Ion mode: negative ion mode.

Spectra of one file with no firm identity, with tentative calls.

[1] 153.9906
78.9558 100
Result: C2H5NO5P-; most likely C2H6NO5P as [M-H]-. No structure assigned. Some main peaks are unassigned, so the spectrum may be mixed.

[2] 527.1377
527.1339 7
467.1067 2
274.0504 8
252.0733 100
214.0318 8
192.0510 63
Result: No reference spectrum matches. Candidate ion formulas, none certain: C18H27N2O16-, score 0.18.

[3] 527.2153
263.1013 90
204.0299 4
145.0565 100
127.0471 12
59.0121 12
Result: Ion formula C26H31N4O8-; adduct and structure open. Some main peaks are unassigned, so the spectrum may be mixed.
